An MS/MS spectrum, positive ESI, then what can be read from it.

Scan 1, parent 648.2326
130.0670 (56, C9H8N+), 132.0792 (49, C9H10N+), 144.0816 (415, C10H10N+), 146.0945 (46), 156.0807 (101, C11H10N+), 158.0844 (48), 173.1062 (999, C11H13N2+), 175.0852 (50), 184.0731 (44), 188.0733 (76), 201.1023 (107, C12H13N2O+), 221.0928 (76, C11H13N2O3+), 313.0566 (59), 314.3029 (57), 399.0432 (114, C18H11N2O9+), 400.1477 (304), 405.1878 (44), 428.1465 (131)
Call: Best ion formula, uncertain: C32H34N5O10+. (p = 0.58). It comes off at 2.6 min.
Structure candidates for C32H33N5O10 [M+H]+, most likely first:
C#CCN(c1ccc(C(=O)NC(CCC(=O)NC(CCC(=O)O)C(=O)O)C(=O)O)cc1)C1CCc2cc3nc(CO)[nH]c(=O)c3cc21, p=0.47
not listed, p=0.53

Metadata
Acquired on: Maxis II HD Bruker q-TOF
This injection: material: furo[3,2-g]chromen-7-one; run type: standard
Title: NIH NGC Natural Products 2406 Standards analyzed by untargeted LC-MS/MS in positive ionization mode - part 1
Keywords: Natural Products, NIH, Standards, Spectral libraries, Pure compounds
